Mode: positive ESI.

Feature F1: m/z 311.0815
156.078 100 C6H10N3O2+ from *Nc1cc(OC)nc(OC)n1
156.012 45 C6H6NO2S+ from *S(=O)(=O)c1ccc(N)cc1
108.045 35 C6H6NO+
311.082 21 precursor
92.050 18 C6H6N+ from *c1ccc(N)cc1
245.104 13 C12H13N4O2+ (loss of H2O2S)
154.062 10 C6H8N3O2+ from *Nc1cc(OC)nc(OC)n1
218.024 9 C6H8N3O4S+ from *S(=O)(=O)Nc1cc(OC)nc(OC)n1
155.069 8
173.059 7
Annotation?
Likely Sulfadimethoxine, COc1cc(NS(=O)(=O)c2ccc(N)cc2)nc(OC)n1 (C12H14N4O4S, [M+H]+). Estimated probability 0.79. Retention 3.9 min.
Candidates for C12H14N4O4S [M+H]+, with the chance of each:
- Sulfadimethoxine, COc1cc(NS(=O)(=O)c2ccc(N)cc2)nc(OC)n1, p=79%
- sulphamoprine, COc1cc(OC)nc(NS(=O)(=O)c2ccc(N)cc2)n1, p=9%
- Sulfadoxine, COc1ncnc(NS(=O)(=O)c2ccc(N)cc2)c1OC, p=5%
- not listed, p=7%

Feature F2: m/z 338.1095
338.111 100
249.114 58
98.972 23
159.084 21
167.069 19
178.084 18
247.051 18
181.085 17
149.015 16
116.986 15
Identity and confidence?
Ion formula probably C18H18NaO5+. What was isolated is the M+1 isotope of that ion. Retention 3.3 min.

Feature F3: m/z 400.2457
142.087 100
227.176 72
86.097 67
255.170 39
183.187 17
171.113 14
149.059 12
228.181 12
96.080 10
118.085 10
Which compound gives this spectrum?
Formula candidates: C19H34N3O6+ (92% of fragment height). Top candidate: [M+H]+ of C19H33N3O6. Assuming C19H34N3O6+: main product ions: 255.170 C13H23N2O3+, 227.176 C12H23N2O2+, 183.187 C11H23N2+, 171.113 C8H15N2O2+, 142.087 C7H12NO2+, 118.085 C5H12NO2+, 96.080 C6H10N+, 86.097 C5H12N+. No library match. Retention 4.1 min.

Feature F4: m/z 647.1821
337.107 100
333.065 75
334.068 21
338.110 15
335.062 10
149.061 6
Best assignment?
Formula candidates: C27H35O18+ (100% of fragment height). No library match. Retention 3.9 min.

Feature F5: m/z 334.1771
149.060 100 C9H9O2+
173.129 27
105.034 24 C7H5O+
86.097 13 C5H12N+
150.064 11
175.086 9
158.061 5 C10H8NO+
221.093 4
130.066 4
What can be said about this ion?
Ion formula probably C15H25N3NaO4+. Another ion of the same compound would help confirm this. Estimated probability 0.64. Retention 3.1 min.

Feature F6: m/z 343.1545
105.034 100 C7H5O+
163.076 99 C10H11O2+
137.060 16 C8H9O2+
164.077 10
86.096 9
110.071 9
181.052 8 C9H9O4+
84.044 6
106.037 5
98.097 5
Identity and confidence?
[M+H]+ of C20H22O5; best candidate, uncertain: Di(propylene glycol) dibenzoate, CC(COCC(C)OC(=O)c1ccccc1)OC(=O)c1ccccc1. Estimated probability 0.58. Retention 3.4 min.
Candidates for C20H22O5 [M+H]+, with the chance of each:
- Di(propylene glycol) dibenzoate, CC(COCC(C)OC(=O)c1ccccc1)OC(=O)c1ccccc1, p=58%
- 2-(2-benzoyloxypropoxy)propyl benzoate, CC(COC(=O)c1ccccc1)OCC(C)OC(=O)c1ccccc1, p=11%
- 3-(3-benzoyloxypropoxy)propyl benzoate, O=C(OCCCOCCCOC(=O)c1ccccc1)c1ccccc1, p=10%
- 2-(1-benzoyloxypropan-2-yloxy)propyl benzoate, CC(COC(=O)c1ccccc1)OC(C)COC(=O)c1ccccc1, p=9%
- not listed, p=12%

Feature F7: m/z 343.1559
105.034 100 C7H5O+
163.076 95 C10H11O2+
186.113 22
164.078 9
106.036 5
144.066 4
184.134 4
130.049 3
What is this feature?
[M+H]+ of C20H22O5; best candidate, uncertain: Di(propylene glycol) dibenzoate, CC(COCC(C)OC(=O)c1ccccc1)OC(=O)c1ccccc1. Estimated probability 0.60. Retention 4.2 min.
Candidates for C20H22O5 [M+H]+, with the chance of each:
- Di(propylene glycol) dibenzoate, CC(COCC(C)OC(=O)c1ccccc1)OC(=O)c1ccccc1, p=60%
- 2-(2-benzoyloxypropoxy)propyl benzoate, CC(COC(=O)c1ccccc1)OCC(C)OC(=O)c1ccccc1, p=11%
- 3-(3-benzoyloxypropoxy)propyl benzoate, O=C(OCCCOCCCOC(=O)c1ccccc1)c1ccccc1, p=10%
- 2-(1-benzoyloxypropan-2-yloxy)propyl benzoate, CC(COC(=O)c1ccccc1)OC(C)COC(=O)c1ccccc1, p=9%
- not listed, p=10%

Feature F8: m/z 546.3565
156.078 100 C6H10N3O2+
546.358 97 precursor
337.107 81
492.326 44 C30H42N3O3+ (loss of 3 H2O)
510.335 42 C30H44N3O4+ (loss of 2 H2O)
528.344 34 C30H46N3O5+ (loss of H2O)
110.072 26 C5H8N3+
529.348 16
493.329 15
337.257 15
Annotation?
Likely His-CA, CC(CCC(=O)NC(Cc1cnc[nH]1)C(=O)O)C1CCC2C3C(O)CC4CC(O)CCC4(C)C3CC(O)C12C or a close isomer (C30H47N3O6, [M+H]+). Estimated probability 0.88. Retention 4.3 min.
Candidates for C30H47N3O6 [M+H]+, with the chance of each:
- His-CA, CC(CCC(=O)NC(Cc1cnc[nH]1)C(=O)O)C1CCC2C3C(O)CC4CC(O)CCC4(C)C3CC(O)C12C, p=26%
- CC(CCC(=O)c1ncc(CC(N)C(=O)O)[nH]1)C1CCC2C3C(O)CC4CC(O)CCC4(C)C3CC(O)C12C, p=6%
- not listed, p=68%

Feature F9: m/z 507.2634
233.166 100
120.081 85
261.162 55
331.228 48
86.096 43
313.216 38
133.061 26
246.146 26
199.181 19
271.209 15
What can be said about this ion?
Losses from the precursor: C6H8O6 to 331.228. By mass alone: 86.096 C5H12N+. Formula: undetermined. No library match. Retention 4.2 min.

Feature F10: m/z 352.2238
175.123 100 C11H15N2+
334.213 67 C18H28N3O3+ (loss of H2O)
133.077 21 C8H9N2+
134.097 20 C9H12N+
176.130 19 C8H18NO3+
288.208 16 C17H26N3O+ (loss of CH2O2 + H2O)
119.062 15 C7H7N2+
335.220 14
193.134 12 C11H17N2O+
107.061 7 C6H7N2+
What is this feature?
Ion C18H30N3O4+, likely [M+H]+ of C18H29N3O4; structure open. A better scan would help confirm this. Estimated probability 0.77. Retention 3.6 min.

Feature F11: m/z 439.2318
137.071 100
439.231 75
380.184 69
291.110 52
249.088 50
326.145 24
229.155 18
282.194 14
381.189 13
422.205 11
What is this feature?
Losses from the precursor: NH3 to 422.205. Formula: undetermined. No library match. Retention 2.9 min.

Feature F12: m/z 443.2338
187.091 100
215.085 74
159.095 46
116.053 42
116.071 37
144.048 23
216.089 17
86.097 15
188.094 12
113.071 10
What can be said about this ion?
By mass alone: 116.071 C5H10NO2+, 86.097 C5H12N+. Formula: undetermined. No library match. Retention 3.3 min.

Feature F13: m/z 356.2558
98.097 100 C6H12N+
183.186 55 C11H23N2+
211.181 26 C12H23N2O+
155.119 16 C8H15N2O+
86.097 14 C5H12N+
99.100 8
105.034 8 C7H5O+
100.112 7 C6H14N+
163.077 6 C10H11O2+
130.087 5 C6H12NO2+
Identity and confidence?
Ion formula probably C18H34N3O4+. Estimated probability 0.70. Retention 3.6 min.

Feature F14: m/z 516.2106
297.222 100 C21H29O+
279.212 83 C21H27+
395.191 66
159.118 47 C12H15+
499.185 40 C24H35O7S2+ (loss of NH3)
298.227 30
122.027 29 C3H8NO2S+
255.211 28 C19H27+
145.102 27 C11H13+
280.215 22
What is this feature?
Ion formula probably C24H38NO7S2+. Estimated probability 0.71. Retention 3.7 min.
Candidates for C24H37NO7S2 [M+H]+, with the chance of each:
- CC(=O)C1C(SCC(N)C(=O)O)CC2C3CC=C4CC(OS(=O)(=O)O)CCC4(C)C3CCC21C (in silico), p=15%
- not listed, p=85%

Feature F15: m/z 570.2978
213.124 100 C10H17N2O3+
245.096 20
323.198 17
217.101 12
214.127 12
146.063 8 C6H12NOS+
116.071 7 C5H10NO2+
324.203 4
227.087 4
196.132 4
What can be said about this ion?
Ion C26H44N5O7S+, likely [M+H]+ of C26H43N5O7S; structure open. Estimated probability 0.80. Retention 3.4 min.

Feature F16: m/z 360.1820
163.076 100 C10H11O2+
105.034 70 C7H5O+
164.080 10
121.065 6 C8H9O+
95.086 6 C7H11+
163.147 6
106.038 5
93.070 4 C7H9+
121.102 4 C9H13+
277.100 3
Best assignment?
[M+NH4]+ of C20H22O5; best candidate, uncertain: Di(propylene glycol) dibenzoate, CC(COCC(C)OC(=O)c1ccccc1)OC(=O)c1ccccc1. Likely class: Benzene and substituted derivatives. Estimated probability 0.61. Retention 4.0 min.
Candidates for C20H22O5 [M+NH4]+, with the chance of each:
- Di(propylene glycol) dibenzoate, CC(COCC(C)OC(=O)c1ccccc1)OC(=O)c1ccccc1, p=61%
- 2-(2-benzoyloxypropoxy)propyl benzoate, CC(COC(=O)c1ccccc1)OCC(C)OC(=O)c1ccccc1, p=14%
- 2-(1-benzoyloxypropan-2-yloxy)propyl benzoate, CC(COC(=O)c1ccccc1)OC(C)COC(=O)c1ccccc1, p=6%
- 3-(3-benzoyloxypropoxy)propyl benzoate, O=C(OCCCOCCCOC(=O)c1ccccc1)c1ccccc1, p=4%
- not listed, p=15%

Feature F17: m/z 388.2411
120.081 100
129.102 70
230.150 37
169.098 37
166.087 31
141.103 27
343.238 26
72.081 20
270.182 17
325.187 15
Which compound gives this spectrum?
By mass alone: 72.081 C4H10N+. Formula: undetermined. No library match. Retention 3.5 min.

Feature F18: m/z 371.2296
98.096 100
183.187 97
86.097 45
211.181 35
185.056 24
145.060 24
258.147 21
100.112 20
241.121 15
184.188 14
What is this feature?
By mass alone: 100.112 C6H14N+, 98.096 C6H12N+, 86.097 C5H12N+. Formula: undetermined. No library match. Retention 2.9 min.

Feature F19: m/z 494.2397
297.150 100 C19H21O3+
279.139 99
223.076 28 C15H11O2+
237.092 27 C16H13O2+
151.040 21 C8H7O3+
298.153 19
280.146 18
211.076 17 C14H11O2+
261.130 11 C19H17O+
251.110 11 C17H15O2+
What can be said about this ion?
Ion C25H36NO9+, likely [M+NH4]+ of C25H32O9; structure open. A better scan would help confirm this. Estimated probability 0.86. Retention 3.8 min.

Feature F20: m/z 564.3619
133.087 100 C6H13O3+
89.060 74 C4H9O2+
323.197 51
177.112 50 C8H17O4+
213.123 49
136.076 29
337.105 28
547.334 21 C24H51O13+ (loss of NH3)
251.127 18 C14H19O4+
371.218 18
What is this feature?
Ion formula probably C24H54NO13+. Estimated probability 0.82. Retention 3.3 min.

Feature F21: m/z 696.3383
159.092 100 C10H11N2+
351.135 80
368.162 64
329.183 48
696.339 44 precursor
171.113 40 C8H15N2O2+
311.172 33
228.135 32 C10H18N3O3+
497.253 27
515.263 26
Annotation?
Tentatively CC(NC(=O)C(N)C(C)C)C(=O)NCC(=O)NC(C(=O)NC(Cc1c[nH]c2ccccc12)C(=O)NC(Cc1ccc(O)cc1)C(=O)O)C(C)O or a related isomer (C34H45N7O9, [M+H]+). Likely class: Polypeptides. Estimated probability 0.52. Retention 3.3 min.
Candidates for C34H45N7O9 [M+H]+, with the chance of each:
- CC(NC(=O)C(N)C(C)C)C(=O)NCC(=O)NC(C(=O)NC(Cc1c[nH]c2ccccc12)C(=O)NC(Cc1ccc(O)cc1)C(=O)O)C(C)O, p=41%
- not listed, p=59%

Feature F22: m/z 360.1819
163.076 100 C10H11O2+
105.034 81 C7H5O+
164.078 14
106.038 11
200.089 3
Best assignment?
[M+NH4]+ of C20H22O5; best candidate, uncertain: Di(propylene glycol) dibenzoate, CC(COCC(C)OC(=O)c1ccccc1)OC(=O)c1ccccc1. Estimated probability 0.63. Retention 3.3 min.
Candidates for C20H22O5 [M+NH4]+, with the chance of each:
- Di(propylene glycol) dibenzoate, CC(COCC(C)OC(=O)c1ccccc1)OC(=O)c1ccccc1, p=63%
- 2-(2-benzoyloxypropoxy)propyl benzoate, CC(COC(=O)c1ccccc1)OCC(C)OC(=O)c1ccccc1, p=14%
- 2-(1-benzoyloxypropan-2-yloxy)propyl benzoate, CC(COC(=O)c1ccccc1)OC(C)COC(=O)c1ccccc1, p=6%
- 3-(3-benzoyloxypropoxy)propyl benzoate, O=C(OCCCOCCCOC(=O)c1ccccc1)c1ccccc1, p=4%
- not listed, p=13%

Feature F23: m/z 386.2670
128.108 100 C7H14NO+
241.193 17 C13H25N2O2+
86.097 14 C5H12N+
129.113 5
197.015 4
195.188 4 C12H23N2+
159.119 3
Best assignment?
Ion C19H36N3O5+, likely [M+H]+ of C19H35N3O5; structure open. Estimated probability 0.74. Retention 4.4 min.

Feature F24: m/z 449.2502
178.123 100 C11H16NO+
272.150 71 C13H22NO5+
194.118 29 C11H16NO2+
395.221 25 C20H31N2O6+ (loss of 3 H2O)
254.139 23 C13H20NO4+
335.197 20 C18H27N2O4+
186.113 18 C9H16NO3+
140.107 14 C8H14NO+
413.227 13 C20H33N2O7+ (loss of 2 H2O)
86.096 13 C5H12N+
Best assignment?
Ion C20H37N2O9+, likely [M+H]+ of C20H36N2O9; structure open. Estimated probability 0.88. Retention 3.1 min.

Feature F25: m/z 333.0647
149.060 100 C9H9O2+
105.034 28 C7H5O+
150.063 11
333.061 5 precursor
Identity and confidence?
Likely Sulfadimethoxine, COc1cc(NS(=O)(=O)c2ccc(N)cc2)nc(OC)n1 (C12H14N4O4S, [M+Na]+). Another ion of the same compound would help confirm this. Estimated probability 0.74. Retention 3.9 min.

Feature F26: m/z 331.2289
149.060 100 C9H9O2+
105.034 23 C7H5O+
150.064 12
What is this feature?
Tentatively hydroxyprogesterone, CC(=O)C1(O)CCC2C3CCC4=CC(=O)CCC4(C)C3CCC21C or a related isomer (C21H30O3, [M+H]+). Likely class: Steroids and steroid derivatives. A better scan would help confirm this. Estimated probability 0.55. Retention 4.2 min.
Candidates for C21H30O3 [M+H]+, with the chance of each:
- hydroxyprogesterone, CC(=O)C1(O)CCC2C3CCC4=CC(=O)CCC4(C)C3CCC21C, p=27%
- 16alpha-hydroxyprogesterone, CC(=O)C1C(O)CC2C3CCC4=CC(=O)CCC4(C)C3CCC21C, p=20%
- CC(=O)C1CCC2(O)C3CCC4=CC(=O)CCC4(C)C3CCC12C, p=5%
- 15beta-Hydroxyprogesterone, CC(=O)C1CC(O)C2C3CCC4=CC(=O)CCC4(C)C3CCC12C, p=4%
- 12b-hydroxy-pregn-4-en-3,20-dione, CC(=O)C1CCC2C3CCC4=CC(=O)CCC4(C)C3CC(O)C12C, p=4%
- not listed, p=40%

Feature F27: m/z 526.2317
159.092 100 C10H11N2+
213.123 86
116.071 18 C5H10NO2+
351.131 14 C15H19N4O6+
304.166 12
203.086 12 C16H11+
412.185 12
86.097 10 C5H12N+
219.075 10
160.096 9
What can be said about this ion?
Ion C26H32N5O7+, likely [M+H]+ of C26H31N5O7; structure open. A better scan would help confirm this. Estimated probability 0.89. Retention 3.2 min.
Candidates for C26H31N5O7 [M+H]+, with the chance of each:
- CC(O)C(NC(=O)CN)C(=O)NC(Cc1c[nH]c2ccccc12)C(=O)NC(Cc1ccc(O)cc1)C(=O)O (in silico), p=15%
- not listed, p=85%

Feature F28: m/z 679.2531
365.137 100
337.107 51
213.124 44 C13H18NaO+
366.141 23
338.109 11
351.124 9
252.090 7
214.127 7
341.220 6
352.126 4
Identity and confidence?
Ion formula probably C38H40NaO10+. Another ion of the same compound would help confirm this. Estimated probability 0.73. Retention 3.6 min.

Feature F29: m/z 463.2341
239.086 100 C19H11+
133.101 73 C10H13+
269.192 61 C19H25O+
173.135 46 C13H17+
173.097 45 C12H13O+
183.097 37
211.089 28
163.085 22
107.085 19 C8H11+
147.118 19 C11H15+
What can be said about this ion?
Ion formula probably C25H35O8+. Estimated probability 0.78. Retention 4.4 min.
Candidates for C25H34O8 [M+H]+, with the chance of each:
- 6-dehydrotestosterone 17-glucosiduronic acid, CC12CCC(=O)C=C1C=CC1C2CCC2(C)C(OC3OC(C(=O)O)C(O)C(O)C3O)CCC12, p=31%
- CC(=O)OC1CCC2C3CCC4=CC(=O)CCC4(C)C3C(OC(=O)CCOC(=O)O)CC12C, p=7%
- CC12CCC3C(CC=C4C=C(OC5OC(C(=O)O)C(O)C(O)C5O)CCC43C)C1CCC2=O, p=4%
- not listed, p=58%

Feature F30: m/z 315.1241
149.060 100 C9H9O2+
105.034 34 C7H5O+
150.064 12
Annotation?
[M+H]+ of C18H18O5; best candidate, uncertain: Diethylene glycol dibenzoate, O=C(OCCOCCOC(=O)c1ccccc1)c1ccccc1. Estimated probability 0.56. Retention 3.8 min.
Candidates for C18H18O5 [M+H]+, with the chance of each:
- Diethylene glycol dibenzoate, O=C(OCCOCCOC(=O)c1ccccc1)c1ccccc1, p=56%
- not listed, p=44%

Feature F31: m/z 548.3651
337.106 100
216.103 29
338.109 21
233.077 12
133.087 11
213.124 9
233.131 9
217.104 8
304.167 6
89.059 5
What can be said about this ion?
Ion formula probably C24H54NO12+. A better scan would help confirm this. Some main peaks are unassigned, so the spectrum may be mixed. Retention 3.2 min.

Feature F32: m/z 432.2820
133.086 100 C6H13O3+ from *CCOCCOCCO
89.060 68 C4H9O2+ from *CCOCCO
177.113 26 C8H17O4+ from *CCOCCOCCOCCO
415.254 10 C18H39O10+ (loss of NH3)
134.090 9
221.138 7 C10H21O5+ from *CCOCCOCCOCCOCCO
315.148 7
90.064 6
159.089 6
86.097 5
Annotation?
Likely Nonaethylene glycol, OCCOCCOCCOCCOCCOCCOCCOCCOCCO (C18H38O10, [M+NH4]+). Estimated probability 0.85. Retention 3.0 min.
Candidates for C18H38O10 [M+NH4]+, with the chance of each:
- Nonaethylene glycol, OCCOCCOCCOCCOCCOCCOCCOCCOCCO, p=85%
- not listed, p=15%

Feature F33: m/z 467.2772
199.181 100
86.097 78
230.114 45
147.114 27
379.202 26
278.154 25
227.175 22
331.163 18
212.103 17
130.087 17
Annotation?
By mass alone: 86.097 C5H12N+. Formula: undetermined. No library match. Retention 2.9 min.

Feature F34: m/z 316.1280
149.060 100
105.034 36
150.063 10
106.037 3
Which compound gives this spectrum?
Likely Diethylene glycol dibenzoate, O=C(OCCOCCOC(=O)c1ccccc1)c1ccccc1 (C18H18O5, [M+H]+). What was isolated is the M+1 isotope of that ion. Estimated probability 0.76. Retention 3.9 min.

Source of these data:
Organism or sample type: Homo sapiens
MS platform: maXis
Preparation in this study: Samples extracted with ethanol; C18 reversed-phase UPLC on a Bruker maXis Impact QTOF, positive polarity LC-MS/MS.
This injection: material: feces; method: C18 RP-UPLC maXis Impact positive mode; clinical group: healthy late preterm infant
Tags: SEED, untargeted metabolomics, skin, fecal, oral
